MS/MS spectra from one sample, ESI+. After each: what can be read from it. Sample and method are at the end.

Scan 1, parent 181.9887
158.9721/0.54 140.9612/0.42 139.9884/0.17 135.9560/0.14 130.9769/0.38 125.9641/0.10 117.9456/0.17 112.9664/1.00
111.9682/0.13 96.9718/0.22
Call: Likely inorganic or metal-containing ion. Confidence 0.80. tR 31 s.

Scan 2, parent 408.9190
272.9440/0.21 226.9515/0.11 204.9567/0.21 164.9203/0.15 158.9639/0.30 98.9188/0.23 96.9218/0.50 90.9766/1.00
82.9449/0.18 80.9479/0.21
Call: Likely inorganic or metal-containing ion. Confidence 0.80. tR 38 s.

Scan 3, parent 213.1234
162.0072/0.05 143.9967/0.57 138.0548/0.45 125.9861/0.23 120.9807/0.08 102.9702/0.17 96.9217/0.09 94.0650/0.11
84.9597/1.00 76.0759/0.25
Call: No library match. Formula: undetermined. Fragments with one fitting formula: 138.0548 C7H8NO2+, 94.0650 C6H8N+, 76.0759 C3H10NO+. tR 42 s.

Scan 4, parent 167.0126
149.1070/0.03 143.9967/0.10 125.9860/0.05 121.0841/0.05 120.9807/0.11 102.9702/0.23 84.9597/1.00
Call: Likely inorganic or metal-containing ion. Confidence 0.80. tR 98 s.

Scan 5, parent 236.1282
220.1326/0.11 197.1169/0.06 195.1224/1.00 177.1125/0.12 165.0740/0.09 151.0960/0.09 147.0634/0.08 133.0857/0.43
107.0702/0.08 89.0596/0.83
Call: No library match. Formula: undetermined. Fragments with one fitting formula: 89.0596 C4H9O2+. Commonly read as 89.0596 (polyethylene glycol unit), though other structures fit. tR 100 s.

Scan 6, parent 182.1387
165.1121/0.38(C7H17O4+ (loss of NH3)) 164.1068/0.04 133.0858/0.14(C6H13O3+ (loss of CH7NO)) 103.0753/1.00(C5H11O2+ (*CCOCCOC)) 89.0597/0.26(C4H9O2+ (loss of C3H11NO2))
Call: [M+NH4]+ of C7H16O4, probably Triethylene glycol monomethyl ether, COCCOCCOCCO. Likely class: Organooxygen compounds. Confidence 0.80. tR 125 s.
Structure candidates for C7H16O4 [M+NH4]+, most likely first: 0.80 Triethylene glycol monomethyl ether, COCCOCCOCCO; 0.20 other

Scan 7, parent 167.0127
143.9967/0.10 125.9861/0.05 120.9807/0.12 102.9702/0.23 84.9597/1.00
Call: Likely inorganic or metal-containing ion. Confidence 0.80. tR 148 s.

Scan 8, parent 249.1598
249.1597/0.39(C14H21N2O2+ precursor) 233.9819/0.16 231.1491/1.00(C14H19N2O+ (loss of H2O)) 231.1152/0.11 230.9949/0.04 214.1227/0.07(C14H16NO+ (loss of H2O + NH3)) 205.1337/0.04 204.1230/0.04
203.1176/0.06(C12H15N2O+ (loss of C2H6O)) 188.1434/0.03
Call: Likely formula C14H20N2O2 ([M+H]+, ion C14H21N2O2+). Confidence 0.72. tR 150 s.

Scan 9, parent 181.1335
181.1335/1.00(C10H17N2O+ precursor) 163.1228/0.98(C10H15N2+ (loss of H2O)) 163.0863/0.16 152.1068/0.19(C9H14NO+ (loss of CH3N)) 142.0610/0.15 139.9818/0.09 135.0802/0.08(C9H11O+ (loss of CH6N2)) 124.0505/0.29
111.9681/0.12 97.9912/0.08
Call: Likely formula C10H16N2O ([M+H]+, ion C10H17N2O+). Confidence 0.81. tR 152 s.

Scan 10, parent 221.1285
221.1282/1.00(C12H17N2O2+ precursor) 204.1013/0.02(C12H14NO2+ (loss of NH3)) 203.1180/0.12(C12H15N2O+ (loss of H2O)) 203.0815/0.09 193.1326/0.02(C11H17N2O+ (loss of CO)) 179.1177/0.02(C10H15N2O+ (loss of C2H2O)) 165.0544/0.02 164.0944/0.06(C9H12N2O+•)
161.1071/0.05(C10H13N2+ (loss of C2H4O2)) 161.0955/0.04(C11H13O+ (loss of CH4N2O))
Call: Likely formula C12H16N2O2 ([M+H]+, ion C12H17N2O2+). Confidence 0.81. tR 156 s.

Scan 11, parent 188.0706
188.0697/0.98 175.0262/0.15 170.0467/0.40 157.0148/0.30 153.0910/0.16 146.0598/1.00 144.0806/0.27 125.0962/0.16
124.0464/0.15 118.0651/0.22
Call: Ion formula C11H10NO2+; adduct and structure open. tR 164 s.

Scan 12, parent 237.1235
237.1236/1.00(C12H17N2O3+ precursor) 220.0957/0.08(C12H14NO3+ (loss of NH3)) 219.1487/0.67 219.1135/0.73(C12H15N2O2+ (loss of H2O)) 201.1383/0.31 192.1005/0.07 191.1185/0.13(C11H15N2O+ (loss of CH2O2)) 178.0850/0.05
172.9773/0.07 172.0993/0.09(C11H12N2+•)
Call: Tentative composition C12H17N2O3+. This spectrum alone may not be enough to confirm it. Confidence 0.74. tR 172 s.

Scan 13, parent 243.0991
243.0993/0.57(C8H20O6P+ precursor) 225.1100/0.12 207.1010/0.17 199.0728/0.17(C6H16O5P+ (loss of C2H4O)) 147.0805/0.11 143.0102/0.86(C2H8O5P+ (loss of C6H12O)) 124.9995/0.27(C2H6O4P+ (loss of C6H14O2)) 101.0960/0.63(C6H13O+ (loss of C2H7O5P))
98.9841/1.00(H4O4P+ (loss of C8H16O2)) 83.0855/0.43(C6H11+ (loss of C2H9O6P))
Call: Tentative composition C8H20O6P+. Confidence 0.65. tR 174 s.
Structure candidates for C8H19O6P [M+H]+, most likely first: 0.43 2-butoxyethyl 2-hydroxyethyl hydrogen phosphate, CCCCOCCOP(=O)(O)OCCO; 0.57 other

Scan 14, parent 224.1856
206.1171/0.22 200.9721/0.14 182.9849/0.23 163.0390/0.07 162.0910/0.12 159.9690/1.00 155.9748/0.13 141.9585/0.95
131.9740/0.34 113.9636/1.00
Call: Ion formula C10H26NO4+; adduct and structure open. Much of the strong signal is not assigned to this ion. tR 178 s.

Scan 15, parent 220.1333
220.1329/1.00(C13H18NO2+ precursor) 202.1224/0.57(C13H16NO+ (loss of H2O)) 202.0714/0.06 192.0875/0.05 186.0592/0.03 185.0456/0.02 178.0598/0.05 175.0610/0.02
174.1274/0.06(C12H16N+ (loss of CH2O2)) 159.1037/0.02
Call: Tentative composition C13H18NO2+. This spectrum alone may not be enough to confirm it. Confidence 0.83. tR 196 s.

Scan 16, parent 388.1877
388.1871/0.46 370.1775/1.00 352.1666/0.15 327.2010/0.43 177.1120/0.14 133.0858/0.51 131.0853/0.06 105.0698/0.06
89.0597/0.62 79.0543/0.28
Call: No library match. Formula candidates: C18H31NO6P+ 0.51. The first would be C18H30NO6P as [M+H]+. Under C18H31NO6P+: assigned ions: 370.1775 C18H29NO5P+, 352.1666 C18H27NO4P+, 133.0858 C6H13O3+, 131.0853 C10H11+, 105.0698 C8H9+, 89.0597 C4H9O2+, 79.0543 C6H7+. Precursor loses H2O to 370.1775, 2 H2O to 352.1666. tR 199 s.

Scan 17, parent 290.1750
290.1749/1.00(C17H24NO3+ precursor) 272.1653/0.05 272.1270/0.02 255.1217/0.02 249.1236/0.01 245.1283/0.02 237.1121/0.02 212.1432/0.04(C15H18N+ (loss of C2H6O3))
195.1017/0.02(C11H15O3+ (loss of C6H9N)) 160.1123/0.03(C11H14N+ (loss of C6H10O3))
Call: Ion formula C17H24NO3+; adduct and structure open. Confidence 0.97. tR 213 s.

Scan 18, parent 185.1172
167.1067/0.36(C10H15O2+ (loss of H2O)) 143.9968/0.37 127.0753/0.68(C7H11O2+ (loss of C3H6O)) 125.0961/0.37(C8H13O+ (loss of C2H4O2)) 109.0648/0.32(C7H9O+ (loss of C3H8O2)) 107.0855/0.41(C8H11+ (loss of C2H6O3)) 102.9702/0.19 97.0648/0.77(C6H9O+ (loss of C4H8O2))
95.0855/0.20(C7H11+ (loss of C3H6O3)) 84.9598/1.00
Call: Ion formula C10H17O3+; adduct and structure open. Confidence 1.00. tR 218 s.

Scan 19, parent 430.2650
430.2692/0.19(C18H40NO10+ precursor) 385.2066/0.53(C16H33O10+ (loss of C2H7N)) 235.1174/0.10(C10H19O6+ (loss of C8H21NO4)) 177.1120/0.23(C8H17O4+) 147.0651/0.16(C6H11O4+) 133.0858/0.57(C6H13O3+) 131.0702/0.15(C6H11O3+) 103.0389/1.00(C4H7O3+)
89.0597/0.66(C4H9O2+) 87.0441/0.25(C4H7O2+)
Call: Tentatively CCOC(=O)COCCOCCOCCOCCOCCOCCOCCO (C18H36O10, [M+NH4]+). Likely class: Carboxylic acids and derivatives. Confidence 0.68. tR 219 s.
Structure candidates for C18H36O10 [M+NH4]+, most likely first: 0.68 CCOC(=O)COCCOCCOCCOCCOCCOCCOCCO; 0.05 COC(=O)CCOCCOCCOCCOCCOCCOCCOCCO; 0.27 other

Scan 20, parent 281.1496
281.1490/1.00(C14H21N2O4+ precursor) 264.1225/0.16(C14H18NO4+ (loss of NH3)) 263.1339/0.18 253.1543/0.09(C13H21N2O3+ (loss of CO)) 246.1132/0.08(C14H16NO3+ (loss of H2O + NH3)) 245.1147/0.07 236.1276/0.14(C13H18NO3+ (loss of CH3NO)) 222.1118/0.08(C12H16NO3+ (loss of C2H5NO))
208.1330/0.11(C12H18NO2+ (loss of C2H3NO2)) 124.0757/0.14(C7H10NO+ (loss of C7H11NO3))
Call: Ion formula C14H21N2O4+; adduct and structure open. Confidence 0.91. tR 230 s.

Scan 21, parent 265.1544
265.1550/1.00(C14H21N2O3+ precursor) 248.1283/0.05(C14H18NO3+ (loss of NH3)) 247.1468/0.12 247.1079/0.04 224.1273/0.04(C12H18NO3+ (loss of C2H3N)) 222.1487/0.08(C13H20NO2+ (loss of HNCO)) 220.1339/0.04(C13H18NO2+ (loss of CH3NO)) 219.1497/0.23(C13H19N2O+ (loss of CH2O2))
204.1381/0.05(C13H18NO+ (loss of CH3NO2)) 149.1199/0.07(C10H15N+•)
Call: Tentative composition C14H21N2O3+. Confidence 0.88. tR 231 s.

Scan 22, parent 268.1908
268.1905/1.00(C15H26NO3+ precursor) 251.1381/0.03 250.1810/0.06(C15H24NO2+ (loss of H2O)) 250.1433/0.08 250.1077/0.03 208.1692/0.06(C13H22NO+ (loss of C2H4O2)) 186.1124/0.11(C9H16NO3+ (loss of C6H10)) 153.1021/0.04
101.0598/0.05(C5H9O2+ (loss of C10H17NO)) 87.0440/0.04(C4H7O2+ (loss of C11H19NO))
Call: Likely formula C15H25NO3 ([M+H]+, ion C15H26NO3+). Confidence 0.81. tR 234 s.

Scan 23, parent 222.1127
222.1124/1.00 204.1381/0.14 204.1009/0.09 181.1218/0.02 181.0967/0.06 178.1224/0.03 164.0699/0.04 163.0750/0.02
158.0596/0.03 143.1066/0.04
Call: Tentative composition C12H16NO3+. tR 252 s.

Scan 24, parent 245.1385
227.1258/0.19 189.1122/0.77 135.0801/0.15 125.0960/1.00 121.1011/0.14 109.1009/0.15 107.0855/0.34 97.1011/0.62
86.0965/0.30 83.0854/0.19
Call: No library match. Formula: undetermined. Precursor loses C6H10O5 to 83.0854. Fragments with one fitting formula: 125.0960 C8H13O+, 121.1011 C9H13+, 109.1009 C8H13+, 107.0855 C8H11+, 97.1011 C7H13+, 86.0965 C5H12N+, 83.0854 C6H11+. Commonly read as 86.0965 (leucine or isoleucine immonium), though other structures fit. tR 288 s.

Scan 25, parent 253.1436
253.1435/0.90(C14H21O4+ precursor) 235.1313/0.53 217.1218/0.37(C14H17O2+ (loss of 2 H2O)) 207.1014/1.00(C12H15O3+ (loss of C2H6O)) 195.1013/0.72(C11H15O3+ (loss of C3H6O)) 189.1273/0.38(C13H17O+ (loss of CH2O2 + H2O)) 189.0904/0.23(C12H13O2+ (loss of C2H8O2)) 175.1117/0.29(C12H15O+ (loss of C2H6O3))
147.1166/0.22(C11H15+ (loss of C3H6O4)) 137.0232/0.22(C7H5O3+ (loss of C7H16O))
Call: Likely formula C14H20O4 ([M+H]+, ion C14H21O4+). Confidence 0.86. tR 288 s.

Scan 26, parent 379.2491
231.0766/0.12 221.1380/0.10 199.1256/0.08 177.1121/0.27 155.0984/0.09 133.0858/0.65 102.0675/0.12 89.0597/1.00
87.0442/0.10(C4H7O2+) 80.0546/0.12
Call: Tentative composition C22H35O5+. Confidence 0.74. tR 298 s.

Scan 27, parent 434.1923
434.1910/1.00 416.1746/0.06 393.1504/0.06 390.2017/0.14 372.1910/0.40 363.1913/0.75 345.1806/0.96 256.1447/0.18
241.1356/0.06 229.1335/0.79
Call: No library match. Formula candidates: C21H28N3O7+ 0.68. The first would be C21H27N3O7 as [M+H]+. Under C21H28N3O7+: assigned ions: 390.2017 C20H28N3O5+, 372.1910 C20H26N3O4+, 363.1913 C19H27N2O5+, 345.1806 C19H25N2O4+, 256.1447 C15H18N3O+, 229.1335 C14H17N2O+. Precursor loses CO2 to 390.2017. tR 304 s.

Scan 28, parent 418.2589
418.2591/1.00(C24H36NO5+ precursor) 377.1584/0.02 358.2401/0.02 270.2218/0.04(C19H28N+ (loss of C5H8O5)) 215.1669/0.19(C15H21N+•) 214.1590/0.12(C15H20N+) 212.1434/0.05(C15H18N+) 200.1432/0.10(C14H18N+)
146.0964/0.02(C10H12N+) 144.0807/0.04(C10H10N+)
Call: Likely formula C24H35NO5 ([M+H]+, ion C24H36NO5+). Confidence 0.77. tR 307 s.

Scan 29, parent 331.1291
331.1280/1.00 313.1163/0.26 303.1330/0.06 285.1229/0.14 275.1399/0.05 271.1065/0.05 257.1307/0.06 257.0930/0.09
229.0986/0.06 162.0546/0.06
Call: Ion formula C17H19N2O5+; adduct and structure open. tR 307 s.

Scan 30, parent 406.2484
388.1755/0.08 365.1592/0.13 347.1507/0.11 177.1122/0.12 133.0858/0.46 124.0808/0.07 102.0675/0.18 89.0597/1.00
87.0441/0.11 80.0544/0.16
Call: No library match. Formula: undetermined. Fragments with one fitting formula: 133.0858 C6H13O3+, 89.0597 C4H9O2+, 87.0441 C4H7O2+. Commonly read as 133.0858 (polyethylene glycol unit), 89.0597 (polyethylene glycol unit), though other structures fit. tR 312 s.

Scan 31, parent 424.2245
424.2250/1.00(C23H35ClNO4+ precursor) 406.2153/0.70 388.2092/0.09 234.1487/0.55(C14H20NO2+ (loss of C9H15ClO2)) 216.1377/0.07(C14H18NO+) 188.1430/0.10(C13H18N+) 152.0704/0.33(C8H10NO2+) 126.0549/0.23(C6H8NO2+)
95.0854/0.07(C7H11+) 91.0543/0.08(C7H7+)
Call: Likely formula C23H34ClNO4 ([M+H]+, ion C23H35ClNO4+). Confidence 0.87. tR 315 s.

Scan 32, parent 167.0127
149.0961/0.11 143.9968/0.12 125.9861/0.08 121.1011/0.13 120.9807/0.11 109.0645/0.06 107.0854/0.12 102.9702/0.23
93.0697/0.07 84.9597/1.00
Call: Likely inorganic or metal-containing ion. A better scan would help confirm this. Confidence 0.78. tR 322 s.

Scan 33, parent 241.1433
223.1804/1.00 223.1329/0.31(C13H19O3+ (loss of H2O)) 205.1223/0.16(C13H17O2+ (loss of 2 H2O)) 197.1534/0.16(C12H21O2+ (loss of CO2)) 183.1013/0.13(C10H15O3+ (loss of C3H6O)) 181.1221/0.11(C11H17O2+ (loss of C2H4O2)) 167.1179/0.25 165.0907/0.11(C10H13O2+ (loss of C3H8O2))
141.0909/0.23(C8H13O2+ (loss of C5H8O2)) 123.0802/0.18(C8H11O+ (loss of C5H10O3))
Call: Likely formula C13H20O4 ([M+H]+, ion C13H21O4+). Confidence 0.84. tR 325 s.

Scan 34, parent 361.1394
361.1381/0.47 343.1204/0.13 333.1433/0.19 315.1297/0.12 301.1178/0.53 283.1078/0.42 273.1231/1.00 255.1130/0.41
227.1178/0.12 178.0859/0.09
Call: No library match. Formula candidates: C18H21N2O6+ 0.79. The first would be C18H20N2O6 as [M+H]+. Under C18H21N2O6+: peaks explained: 333.1433 C17H21N2O5+, 301.1178 C16H17N2O4+, 283.1078 C16H15N2O3+, 273.1231 C15H17N2O3+, 255.1130 C15H15N2O2+, 227.1178 C14H15N2O+, 178.0859 C10H12NO2+. Precursor loses CO to 333.1433, C2H4O2 to 301.1178. tR 326 s.

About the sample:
Source given for the study: environmental samples
Acquired on: Q Exactive
Preparation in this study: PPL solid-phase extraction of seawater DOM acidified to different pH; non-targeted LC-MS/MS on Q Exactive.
Treatment: sample pH 4 before extraction
Setting: coastal pier, seawater
Material: seawater dissolved organic matter
Extract: PPL solid-phase extraction at pH 4
Project: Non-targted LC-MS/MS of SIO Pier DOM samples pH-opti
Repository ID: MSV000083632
